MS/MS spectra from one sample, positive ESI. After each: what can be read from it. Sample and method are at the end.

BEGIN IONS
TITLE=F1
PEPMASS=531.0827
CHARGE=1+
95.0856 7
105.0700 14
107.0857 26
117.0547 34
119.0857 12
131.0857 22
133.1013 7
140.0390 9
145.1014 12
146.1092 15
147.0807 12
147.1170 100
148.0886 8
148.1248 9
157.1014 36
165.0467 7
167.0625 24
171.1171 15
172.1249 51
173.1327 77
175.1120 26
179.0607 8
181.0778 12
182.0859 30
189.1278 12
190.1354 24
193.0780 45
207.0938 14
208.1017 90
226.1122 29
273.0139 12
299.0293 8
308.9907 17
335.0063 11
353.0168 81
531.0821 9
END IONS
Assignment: Small ions: 173.1327 C13H17+, 171.1171 C13H15+, 157.1014 C12H13+, 147.1170 C11H15+, 145.1014 C11H13+, 133.1013 C10H13+, 131.0857 C10H11+, 119.0857 C9H11+, 117.0547 C5H9O3+, 107.0857 C8H11+, 105.0700 C8H9+, 95.0856 C7H11+. No confident formula. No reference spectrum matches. tR 6.5 min.

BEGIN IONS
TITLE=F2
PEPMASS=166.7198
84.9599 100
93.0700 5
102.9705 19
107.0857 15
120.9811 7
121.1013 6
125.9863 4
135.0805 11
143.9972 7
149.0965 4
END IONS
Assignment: No confident formula. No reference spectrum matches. tR 6.6 min.

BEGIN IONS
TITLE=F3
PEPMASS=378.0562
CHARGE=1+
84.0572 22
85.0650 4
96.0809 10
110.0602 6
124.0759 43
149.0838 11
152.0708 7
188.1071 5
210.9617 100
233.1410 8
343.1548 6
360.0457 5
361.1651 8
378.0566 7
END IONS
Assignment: Small ions: 152.0708 C8H10NO2+, 124.0759 C7H10NO+, 110.0602 C6H8NO+, 96.0809 C6H10N+. Ranked ion formulas (unconfirmed): C18H17ClNO4S+ 0.31. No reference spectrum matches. tR 6.6 min.

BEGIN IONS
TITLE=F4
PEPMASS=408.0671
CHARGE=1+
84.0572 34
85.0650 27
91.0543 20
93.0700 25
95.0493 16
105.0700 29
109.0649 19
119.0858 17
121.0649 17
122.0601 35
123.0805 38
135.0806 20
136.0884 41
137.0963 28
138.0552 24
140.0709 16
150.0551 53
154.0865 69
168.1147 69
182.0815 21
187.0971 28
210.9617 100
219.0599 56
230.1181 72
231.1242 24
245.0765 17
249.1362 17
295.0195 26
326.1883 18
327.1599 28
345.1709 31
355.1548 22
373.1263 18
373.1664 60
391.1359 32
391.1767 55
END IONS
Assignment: Small ions: 154.0865 C8H12NO2+, 140.0709 C7H10NO2+, 138.0552 C7H8NO2+, 137.0963 C9H13O+, 135.0806 C9H11O+, 123.0805 C8H11O+, 122.0601 C7H8NO+, 121.0649 C8H9O+, 119.0858 C9H11+, 109.0649 C7H9O+, 105.0700 C8H9+, 95.0493 C6H7O+, 93.0700 C7H9+, 91.0543 C7H7+, 85.0650 C5H9O+. Possible markers: 91.0543 (benzyl or tropylium). Ranked ion formulas (unconfirmed): C19H19ClNO5S+ 0.16. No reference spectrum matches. tR 6.6 min.

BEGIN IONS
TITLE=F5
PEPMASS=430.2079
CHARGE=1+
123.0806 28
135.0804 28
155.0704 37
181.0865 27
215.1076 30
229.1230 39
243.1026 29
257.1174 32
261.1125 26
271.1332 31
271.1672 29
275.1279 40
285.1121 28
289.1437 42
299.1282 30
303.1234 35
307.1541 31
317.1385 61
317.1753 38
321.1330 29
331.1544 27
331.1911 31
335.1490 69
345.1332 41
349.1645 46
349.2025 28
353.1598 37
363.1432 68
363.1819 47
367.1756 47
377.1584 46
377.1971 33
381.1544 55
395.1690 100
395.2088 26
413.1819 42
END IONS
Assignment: Likely formula C20H28O9 ([M+NH4]+, ion C20H32NO9+). Confidence 0.93. tR 6.7 min.
Annotated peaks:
- m/z 123.0806 C8H11O+
- m/z 135.0804 C9H11O+
- m/z 155.0704 C8H11O3+
- m/z 181.0865 C10H13O3+
- m/z 215.1076 C14H15O2+
- m/z 229.1230 C15H17O2+
- m/z 271.1332 C17H19O3+ (loss of C3H13NO6)
- m/z 285.1121 C17H17O4+ (loss of C3H15NO5)
- m/z 289.1437 C17H21O4+ (loss of C3H11NO5)
- m/z 299.1282 C18H19O4+ (loss of C2H13NO5)
- m/z 303.1234 C17H19O5+ (loss of C3H13NO4)
- m/z 307.1541 C17H23O5+ (loss of C3H9NO4)
- m/z 317.1385 C18H21O5+ (loss of C2H11NO4)
- m/z 317.1753 C19H25O4+ (loss of CH7NO5)
- m/z 321.1330 C17H21O6+ (loss of C3H11NO3)
- m/z 331.1544 C19H23O5+ (loss of CH9NO4)
- m/z 335.1490 C18H23O6+ (loss of C2H9NO3)
- m/z 345.1332 C19H21O6+ (loss of CH11NO3)
- m/z 349.1645 C19H25O6+ (loss of CH7NO3)
- m/z 353.1598 C18H25O7+ (loss of C2H7NO2)
- m/z 367.1756 C19H27O7+ (loss of CH5NO2)
- m/z 381.1544 C19H25O8+ (loss of CH7NO)
- m/z 413.1819 C20H29O9+ (loss of NH3)

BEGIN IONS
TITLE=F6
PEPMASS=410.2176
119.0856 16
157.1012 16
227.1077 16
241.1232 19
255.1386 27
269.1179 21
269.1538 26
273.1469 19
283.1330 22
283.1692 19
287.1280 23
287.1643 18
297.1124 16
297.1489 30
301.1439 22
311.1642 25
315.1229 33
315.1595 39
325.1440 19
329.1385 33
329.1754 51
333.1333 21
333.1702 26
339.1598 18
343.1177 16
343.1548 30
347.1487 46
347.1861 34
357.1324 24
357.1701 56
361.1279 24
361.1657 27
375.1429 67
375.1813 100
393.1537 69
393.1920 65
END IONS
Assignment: Mass differences fit NH3 to 393.1920, H2O + NH3 to 375.1813. Small ions: 157.1012 C12H13+, 119.0856 C9H11+. No confident formula. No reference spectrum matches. tR 6.7 min.

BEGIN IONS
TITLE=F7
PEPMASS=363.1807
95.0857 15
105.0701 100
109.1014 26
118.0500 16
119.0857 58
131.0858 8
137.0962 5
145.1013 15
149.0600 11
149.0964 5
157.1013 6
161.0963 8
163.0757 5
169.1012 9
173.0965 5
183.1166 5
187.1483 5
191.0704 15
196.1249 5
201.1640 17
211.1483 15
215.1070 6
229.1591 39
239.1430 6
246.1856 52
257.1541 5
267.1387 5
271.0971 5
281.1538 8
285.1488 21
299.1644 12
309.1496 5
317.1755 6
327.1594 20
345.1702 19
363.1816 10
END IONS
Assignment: Likely formula C20H26O6 ([M+H]+, ion C20H27O6+). Confidence 0.81. tR 6.8 min.
Annotated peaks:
- m/z 95.0857 C7H11+
- m/z 105.0701 C8H9+
- m/z 109.1014 C8H13+
- m/z 119.0857 C9H11+
- m/z 131.0858 C10H11+
- m/z 137.0962 C9H13O+
- m/z 145.1013 C11H13+
- m/z 149.0600 C9H9O2+
- m/z 149.0964 C10H13O+
- m/z 157.1013 C12H13+
- m/z 161.0963 C11H13O+
- m/z 163.0757 C10H11O2+
- m/z 169.1012 C13H13+ (loss of C7H14O6)
- m/z 173.0965 C12H13O+ (loss of C8H14O5)
- m/z 183.1166 C14H15+ (loss of C6H12O6)
- m/z 187.1483 C14H19+ (loss of C6H8O6)
- m/z 191.0704 C11H11O3+ (loss of C9H16O3)
- m/z 201.1640 C15H21+ (loss of C5H6O6)
- m/z 211.1483 C16H19+ (loss of C4H8O6)
- m/z 215.1070 C14H15O2+ (loss of C6H12O4)
- m/z 229.1591 C16H21O+ (loss of C4H6O5)
- m/z 239.1430 C17H19O+ (loss of C3H8O5)
- m/z 257.1541 C17H21O2+ (loss of C3H6O4)
- m/z 267.1387 C18H19O2+ (loss of C2H8O4)
- m/z 281.1538 C19H21O2+ (loss of CH6O4)
- m/z 285.1488 C18H21O3+ (loss of C2H6O3)
- m/z 299.1644 C19H23O3+ (loss of CH2O2 + H2O)
- m/z 309.1496 C20H21O3+ (loss of 3 H2O)
- m/z 317.1755 C19H25O4+ (loss of CH2O2)
- m/z 327.1594 C20H23O4+ (loss of 2 H2O)
- m/z 345.1702 C20H25O5+ (loss of H2O)
- m/z 363.1816 precursor

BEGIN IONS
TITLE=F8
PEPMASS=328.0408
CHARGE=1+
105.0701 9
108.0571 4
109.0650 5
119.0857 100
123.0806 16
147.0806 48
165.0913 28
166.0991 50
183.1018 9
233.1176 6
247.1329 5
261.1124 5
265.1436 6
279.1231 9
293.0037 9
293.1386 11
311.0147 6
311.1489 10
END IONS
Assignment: Small ions: 123.0806 C8H11O+, 119.0857 C9H11+, 109.0650 C7H9O+, 105.0701 C8H9+. Ranked ion formulas (unconfirmed): C14H15ClNO4S+ 0.42. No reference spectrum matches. tR 6.8 min.

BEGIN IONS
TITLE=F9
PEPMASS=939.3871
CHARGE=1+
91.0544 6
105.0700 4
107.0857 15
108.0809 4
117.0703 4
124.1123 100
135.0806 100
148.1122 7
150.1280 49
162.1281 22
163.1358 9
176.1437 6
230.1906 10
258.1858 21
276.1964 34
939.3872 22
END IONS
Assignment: Small ions: 162.1281 C11H16N+, 150.1280 C10H16N+, 148.1122 C10H14N+, 135.0806 C9H11O+, 124.1123 C8H14N+, 107.0857 C8H11+, 91.0544 C7H7+. No confident formula. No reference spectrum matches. tR 6.9 min.

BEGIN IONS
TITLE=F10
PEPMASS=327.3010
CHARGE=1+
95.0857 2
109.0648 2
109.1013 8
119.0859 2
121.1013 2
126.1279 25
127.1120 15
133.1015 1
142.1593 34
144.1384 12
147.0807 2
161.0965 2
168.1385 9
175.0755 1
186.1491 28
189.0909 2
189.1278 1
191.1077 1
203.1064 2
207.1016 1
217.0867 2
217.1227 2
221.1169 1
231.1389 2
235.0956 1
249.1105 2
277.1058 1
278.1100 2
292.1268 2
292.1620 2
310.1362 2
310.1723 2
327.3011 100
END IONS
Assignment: Ion formula probably C19H39N2O2+. Confidence 0.75. tR 6.9 min.
Annotated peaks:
- m/z 95.0857 C7H11+
- m/z 109.0648 C7H9O+
- m/z 109.1013 C8H13+
- m/z 119.0859 C9H11+
- m/z 121.1013 C9H13+
- m/z 126.1279 C8H16N+
- m/z 127.1120 C8H15O+
- m/z 133.1015 C10H13+ (loss of C9H26N2O2)
- m/z 142.1593 C9H20N+ (loss of C10H19NO2)
- m/z 144.1384 C8H18NO+ (loss of C11H21NO)
- m/z 147.0807 C10H11O+ (loss of C9H28N2O)
- m/z 161.0965 C11H13O+ (loss of C8H26N2O)
- m/z 168.1385 C10H18NO+ (loss of C9H21NO)
- m/z 186.1491 C10H20NO2+ (loss of C9H19N)
- m/z 327.3011 precursor

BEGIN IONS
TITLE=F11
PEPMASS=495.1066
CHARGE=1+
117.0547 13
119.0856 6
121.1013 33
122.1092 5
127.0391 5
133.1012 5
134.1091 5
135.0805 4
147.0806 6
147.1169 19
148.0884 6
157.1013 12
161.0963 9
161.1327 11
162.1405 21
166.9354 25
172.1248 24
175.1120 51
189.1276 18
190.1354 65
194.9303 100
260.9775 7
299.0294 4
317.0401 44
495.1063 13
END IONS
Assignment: Small ions: 161.1327 C12H17+, 157.1013 C12H13+, 147.1169 C11H15+, 127.0391 C6H7O3+, 121.1013 C9H13+, 119.0856 C9H11+, 117.0547 C5H9O3+. No confident formula. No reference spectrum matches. tR 6.9 min.

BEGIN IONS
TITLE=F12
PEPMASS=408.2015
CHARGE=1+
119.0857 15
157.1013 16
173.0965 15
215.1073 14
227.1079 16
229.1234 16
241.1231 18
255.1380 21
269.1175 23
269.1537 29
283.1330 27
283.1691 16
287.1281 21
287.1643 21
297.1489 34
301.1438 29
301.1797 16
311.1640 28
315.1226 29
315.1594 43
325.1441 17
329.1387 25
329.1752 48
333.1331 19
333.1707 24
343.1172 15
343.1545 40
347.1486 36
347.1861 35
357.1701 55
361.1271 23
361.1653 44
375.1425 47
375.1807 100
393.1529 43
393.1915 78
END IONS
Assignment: Reads as metal adduct ion. Confidence 0.80. tR 6.9 min.

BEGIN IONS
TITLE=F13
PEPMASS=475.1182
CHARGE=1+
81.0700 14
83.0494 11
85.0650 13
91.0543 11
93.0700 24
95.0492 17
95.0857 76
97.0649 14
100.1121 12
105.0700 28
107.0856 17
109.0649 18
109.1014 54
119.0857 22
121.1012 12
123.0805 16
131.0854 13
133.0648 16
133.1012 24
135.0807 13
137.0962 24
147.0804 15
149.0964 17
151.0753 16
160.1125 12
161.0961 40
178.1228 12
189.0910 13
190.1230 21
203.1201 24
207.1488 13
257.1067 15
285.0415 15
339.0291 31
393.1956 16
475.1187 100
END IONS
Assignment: Small ions: 160.1125 C11H14N+, 149.0964 C10H13O+, 147.0804 C10H11O+, 137.0962 C9H13O+, 135.0807 C9H11O+, 133.1012 C10H13+, 131.0854 C10H11+, 123.0805 C8H11O+, 121.1012 C9H13+, 119.0857 C9H11+, 109.1014 C8H13+, 109.0649 C7H9O+, 107.0856 C8H11+, 105.0700 C8H9+, 100.1121 C6H14N+, 97.0649 C6H9O+, 95.0857 C7H11+, 95.0492 C6H7O+, 93.0700 C7H9+, 91.0543 C7H7+, 85.0650 C5H9O+, 83.0494 C5H7O+, 81.0700 C6H9+. No confident formula. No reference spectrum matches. tR 7.0 min.

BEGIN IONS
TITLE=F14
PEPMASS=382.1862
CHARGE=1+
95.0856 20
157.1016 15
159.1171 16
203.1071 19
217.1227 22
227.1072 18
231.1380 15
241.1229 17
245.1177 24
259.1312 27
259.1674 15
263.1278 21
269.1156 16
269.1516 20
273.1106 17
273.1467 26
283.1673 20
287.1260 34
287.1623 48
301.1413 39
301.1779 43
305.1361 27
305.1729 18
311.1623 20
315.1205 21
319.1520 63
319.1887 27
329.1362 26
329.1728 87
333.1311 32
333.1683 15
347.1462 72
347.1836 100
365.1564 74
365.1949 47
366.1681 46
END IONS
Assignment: Composition C19H28NO7+; not identified further. This scan alone may not settle the call. tR 7.0 min.

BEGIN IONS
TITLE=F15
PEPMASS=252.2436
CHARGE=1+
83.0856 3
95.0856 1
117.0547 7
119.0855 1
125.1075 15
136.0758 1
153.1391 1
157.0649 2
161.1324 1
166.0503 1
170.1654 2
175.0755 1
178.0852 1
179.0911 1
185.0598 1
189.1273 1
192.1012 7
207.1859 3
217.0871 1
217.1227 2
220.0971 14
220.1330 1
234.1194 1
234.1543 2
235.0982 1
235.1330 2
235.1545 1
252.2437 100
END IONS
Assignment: Ion formula probably C15H30N3+. tR 7.0 min.

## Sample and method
Source given for the study: Ocean Environmental Samples
Mass spectrometer: Q Exactive
Study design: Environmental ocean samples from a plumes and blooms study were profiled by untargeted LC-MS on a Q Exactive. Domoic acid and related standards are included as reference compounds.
Run details: method: Q Exactive LC-MS
Study: 220420 PlumesBlooms EnvMetabOrbi
